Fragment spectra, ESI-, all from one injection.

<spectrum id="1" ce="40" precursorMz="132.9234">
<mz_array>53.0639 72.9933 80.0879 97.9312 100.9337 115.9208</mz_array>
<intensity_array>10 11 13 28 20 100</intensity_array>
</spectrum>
Likely inorganic or metal-containing ion. The spectrum may be mixed. RT 158 s.

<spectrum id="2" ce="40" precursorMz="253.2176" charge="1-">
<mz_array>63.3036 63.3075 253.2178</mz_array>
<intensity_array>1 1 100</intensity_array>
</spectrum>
The ion is C16H29O2-. A better scan would help confirm this. RT 160 s.

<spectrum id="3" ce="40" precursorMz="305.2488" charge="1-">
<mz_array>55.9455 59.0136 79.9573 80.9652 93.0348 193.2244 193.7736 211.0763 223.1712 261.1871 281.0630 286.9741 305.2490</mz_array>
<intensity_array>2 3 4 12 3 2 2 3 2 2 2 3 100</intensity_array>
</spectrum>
The ion is C20H33O2-. A better scan would help confirm this. RT 160 s.

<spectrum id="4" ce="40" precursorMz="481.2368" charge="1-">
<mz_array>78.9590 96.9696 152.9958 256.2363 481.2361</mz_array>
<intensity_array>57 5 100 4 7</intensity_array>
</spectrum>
C25H38O7P-; most likely C25H39O7P as [M-H]-. No structure assigned. Likely class: Glycerophospholipids. RT 162 s.
Peaks:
78.9590 = O3P-
96.9696 = H2O4P-
152.9958 = C3H6O5P-
481.2361 = C25H38O7P- (precursor)

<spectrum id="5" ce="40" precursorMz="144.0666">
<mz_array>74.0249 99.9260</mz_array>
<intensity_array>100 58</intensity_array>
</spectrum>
C6H10NO3-; most likely C6H11NO3 as [M-H]-. No structure assigned. A better scan would help confirm this. RT 162 s.
Peaks:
74.0249 = C2H4NO2- (loss of C4H6O)
Chance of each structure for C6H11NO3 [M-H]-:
0.26 N-butyrylglycine, CCCC(=O)NCC(=O)O
0.09 N-Isobutyrylglycine, CC(C)C(=O)NCC(=O)O
0.65 not listed

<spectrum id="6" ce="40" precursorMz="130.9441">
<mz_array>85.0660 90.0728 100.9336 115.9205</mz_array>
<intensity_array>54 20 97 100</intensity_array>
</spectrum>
Likely inorganic or metal-containing ion. RT 162 s.

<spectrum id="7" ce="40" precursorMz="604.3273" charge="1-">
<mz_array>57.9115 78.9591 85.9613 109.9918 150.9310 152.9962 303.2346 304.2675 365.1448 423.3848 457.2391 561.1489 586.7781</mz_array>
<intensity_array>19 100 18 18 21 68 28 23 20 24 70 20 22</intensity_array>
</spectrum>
Formula candidates: C29H51NO10P-, score 0.31. RT 162 s.

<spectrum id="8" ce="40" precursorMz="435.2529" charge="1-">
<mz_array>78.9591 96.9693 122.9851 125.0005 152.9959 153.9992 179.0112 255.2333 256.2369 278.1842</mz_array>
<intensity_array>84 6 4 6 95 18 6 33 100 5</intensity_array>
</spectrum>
Best ion formula, uncertain: C21H40O7P-. Likely class: Glycerophospholipids. RT 163 s.
Peaks:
78.9591 = O3P-
96.9693 = H2O4P-
122.9851 = C2H4O4P-
125.0005 = C2H6O4P-
152.9959 = C3H6O5P-
179.0112 = C5H8O5P-
255.2333 = C16H31O2-

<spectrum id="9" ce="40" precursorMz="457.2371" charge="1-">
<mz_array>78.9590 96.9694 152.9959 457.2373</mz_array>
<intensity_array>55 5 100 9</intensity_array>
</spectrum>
Tentatively the lipid LPA 20:4 (C23H39O7P, [M-H]-). RT 163 s.
Peaks:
78.9590 = O3P-
96.9694 = H2O4P-
152.9959 = C3H6O5P-
457.2373 = C23H38O7P- (precursor)

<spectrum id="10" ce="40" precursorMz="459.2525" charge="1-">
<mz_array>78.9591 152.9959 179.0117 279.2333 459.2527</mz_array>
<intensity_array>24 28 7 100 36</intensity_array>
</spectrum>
Best ion formula, uncertain: C23H40O7P-. RT 164 s.
Peaks:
78.9591 = O3P-
152.9959 = C3H6O5P-
179.0117 = C5H8O5P-
279.2333 = C18H31O2-
459.2527 = C23H40O7P- (precursor)

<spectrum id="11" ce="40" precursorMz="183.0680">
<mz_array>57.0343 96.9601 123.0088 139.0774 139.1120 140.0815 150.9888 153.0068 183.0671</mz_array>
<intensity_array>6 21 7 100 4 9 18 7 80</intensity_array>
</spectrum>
Mass differences fit CO2 to 139.0774. RT 164 s.

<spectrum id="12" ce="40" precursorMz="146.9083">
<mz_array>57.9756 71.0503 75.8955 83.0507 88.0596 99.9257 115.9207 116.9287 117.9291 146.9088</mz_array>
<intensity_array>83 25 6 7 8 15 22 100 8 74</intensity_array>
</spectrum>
Likely inorganic or metal-containing ion. The spectrum may be mixed. RT 164 s.

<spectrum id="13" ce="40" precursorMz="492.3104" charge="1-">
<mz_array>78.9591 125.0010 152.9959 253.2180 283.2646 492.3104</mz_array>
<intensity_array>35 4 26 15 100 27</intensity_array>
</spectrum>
Formula candidates: C24H47NO7P-, score 0.89. Top candidate: [M-H]- of C24H48NO7P. If C24H47NO7P-: main product ions: 283.2646 C18H35O2-, 253.2180 C16H29O2-, 152.9959 C3H6O5P-, 125.0010 C2H6O4P-, 78.9591 O3P-. RT 165 s.

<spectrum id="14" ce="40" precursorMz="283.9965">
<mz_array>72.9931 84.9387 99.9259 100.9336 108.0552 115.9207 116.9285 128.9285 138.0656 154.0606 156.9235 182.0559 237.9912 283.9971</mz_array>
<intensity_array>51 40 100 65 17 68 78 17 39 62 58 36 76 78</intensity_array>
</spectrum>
Mass differences fit CH2O2 to 237.9912. The spectrum may be mixed. RT 167 s.

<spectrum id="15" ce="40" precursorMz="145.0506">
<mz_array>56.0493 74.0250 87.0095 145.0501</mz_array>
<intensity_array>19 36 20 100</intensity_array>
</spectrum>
The ion is C6H9O4-. RT 167 s.

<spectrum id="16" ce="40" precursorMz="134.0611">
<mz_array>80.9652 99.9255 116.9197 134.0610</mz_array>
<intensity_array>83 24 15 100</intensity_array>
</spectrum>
Best ion formula, uncertain: C8H8NO-. RT 168 s.

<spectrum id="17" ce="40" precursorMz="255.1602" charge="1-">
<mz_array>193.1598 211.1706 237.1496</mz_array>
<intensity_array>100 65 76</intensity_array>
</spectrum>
C14H23O4-; most likely C14H24O4 as [M-H]-. No structure assigned. Likely class: Fatty Acyls. The spectrum may be mixed. RT 168 s.
Peaks:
193.1598 = C13H21O- (loss of CH2O3)
211.1706 = C13H23O2- (loss of CO2)
237.1496 = C14H21O3- (loss of H2O)

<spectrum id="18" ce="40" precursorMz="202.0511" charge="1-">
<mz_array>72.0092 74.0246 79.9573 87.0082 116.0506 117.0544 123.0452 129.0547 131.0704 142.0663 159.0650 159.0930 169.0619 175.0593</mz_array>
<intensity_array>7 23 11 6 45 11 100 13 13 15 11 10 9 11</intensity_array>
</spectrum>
The ion is C11H8NO3-. RT 169 s.

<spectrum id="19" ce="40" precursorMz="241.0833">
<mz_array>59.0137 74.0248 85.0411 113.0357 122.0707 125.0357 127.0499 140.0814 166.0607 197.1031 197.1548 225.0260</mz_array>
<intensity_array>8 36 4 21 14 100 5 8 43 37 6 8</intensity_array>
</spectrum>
C10H13N2O5-; most likely C10H14N2O5 as [M-H]-. No structure assigned. The spectrum may be mixed. RT 170 s.
Peaks:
59.0137 = C2H3O2-
74.0248 = C2H4NO2-
85.0411 = C3H5N2O-
113.0357 = C4H5N2O2-
125.0357 = C5H5N2O2-
Chance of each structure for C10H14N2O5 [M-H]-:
0.12 Thymidine, Cc1cn(C2CC(O)C(CO)O2)c(=O)[nH]c1=O
0.05 Cc1cn(CC2OCC(CO)O2)c(=O)[nH]c1=O
0.03 Cc1cn(C2OCC(CO)C2O)c(=O)[nH]c1=O
0.80 not listed

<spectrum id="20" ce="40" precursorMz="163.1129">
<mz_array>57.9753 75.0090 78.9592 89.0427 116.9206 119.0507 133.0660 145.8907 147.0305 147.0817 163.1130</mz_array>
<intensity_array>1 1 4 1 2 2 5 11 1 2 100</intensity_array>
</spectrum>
The ion is C11H15O-. Possibly formed in the source. The spectrum may be mixed. RT 173 s.

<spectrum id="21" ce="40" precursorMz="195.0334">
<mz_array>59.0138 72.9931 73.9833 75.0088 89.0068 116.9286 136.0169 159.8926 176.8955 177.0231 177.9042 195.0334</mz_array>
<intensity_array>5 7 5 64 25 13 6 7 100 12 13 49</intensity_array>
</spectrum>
C6H11O5S-; most likely C6H12O5S as [M-H]-. No structure assigned. The spectrum may be mixed. RT 174 s.

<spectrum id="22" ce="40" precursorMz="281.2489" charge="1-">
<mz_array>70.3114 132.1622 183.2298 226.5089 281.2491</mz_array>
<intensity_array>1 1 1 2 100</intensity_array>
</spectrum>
Best ion formula, uncertain: C18H33O2-. A better scan would help confirm this. RT 175 s.

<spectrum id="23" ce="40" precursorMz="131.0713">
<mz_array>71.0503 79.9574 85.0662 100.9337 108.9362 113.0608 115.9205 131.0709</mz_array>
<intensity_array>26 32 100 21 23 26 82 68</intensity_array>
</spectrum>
The ion is C6H11O3-. A better scan would help confirm this. The spectrum may be mixed. RT 177 s.

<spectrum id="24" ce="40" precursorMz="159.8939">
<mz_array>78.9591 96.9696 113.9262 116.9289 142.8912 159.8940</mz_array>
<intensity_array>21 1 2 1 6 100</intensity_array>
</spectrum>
Likely inorganic or metal-containing ion. The spectrum may be mixed. RT 178 s.

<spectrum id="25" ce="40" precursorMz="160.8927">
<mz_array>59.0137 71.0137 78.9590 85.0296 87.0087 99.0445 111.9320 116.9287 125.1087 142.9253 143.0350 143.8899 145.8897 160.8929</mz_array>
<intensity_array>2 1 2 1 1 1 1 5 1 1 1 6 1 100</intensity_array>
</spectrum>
Not annotated. RT 178 s.

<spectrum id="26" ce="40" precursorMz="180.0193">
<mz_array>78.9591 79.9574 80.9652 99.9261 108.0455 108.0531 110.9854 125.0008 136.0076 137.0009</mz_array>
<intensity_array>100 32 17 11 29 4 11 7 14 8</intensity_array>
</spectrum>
Likely inorganic or metal-containing ion. RT 180 s.

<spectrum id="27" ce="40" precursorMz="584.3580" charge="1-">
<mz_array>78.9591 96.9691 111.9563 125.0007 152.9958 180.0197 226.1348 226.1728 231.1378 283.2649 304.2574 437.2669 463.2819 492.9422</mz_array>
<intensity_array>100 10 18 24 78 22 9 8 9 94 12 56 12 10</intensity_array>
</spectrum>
Unassigned. RT 182 s.

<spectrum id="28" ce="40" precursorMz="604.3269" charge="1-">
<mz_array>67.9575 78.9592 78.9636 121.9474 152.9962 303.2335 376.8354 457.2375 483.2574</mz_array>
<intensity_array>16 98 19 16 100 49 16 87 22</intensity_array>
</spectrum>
Formula candidates: C29H51NO10P-, score 0.44. RT 184 s.

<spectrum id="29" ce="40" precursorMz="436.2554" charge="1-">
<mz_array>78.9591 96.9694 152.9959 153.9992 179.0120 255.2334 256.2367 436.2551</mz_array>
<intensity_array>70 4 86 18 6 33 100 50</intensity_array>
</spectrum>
The ion is C21H40O7P-. The selected precursor is its M+1 isotope peak. RT 185 s.

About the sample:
MS platform: Thermo Q Exactive HF-X Orbitrap
Preparation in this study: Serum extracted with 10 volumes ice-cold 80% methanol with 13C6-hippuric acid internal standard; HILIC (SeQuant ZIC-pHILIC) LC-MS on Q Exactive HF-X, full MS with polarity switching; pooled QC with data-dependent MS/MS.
Method: negative ion data-dependent MS/MS
Run type: pooled QC
Sample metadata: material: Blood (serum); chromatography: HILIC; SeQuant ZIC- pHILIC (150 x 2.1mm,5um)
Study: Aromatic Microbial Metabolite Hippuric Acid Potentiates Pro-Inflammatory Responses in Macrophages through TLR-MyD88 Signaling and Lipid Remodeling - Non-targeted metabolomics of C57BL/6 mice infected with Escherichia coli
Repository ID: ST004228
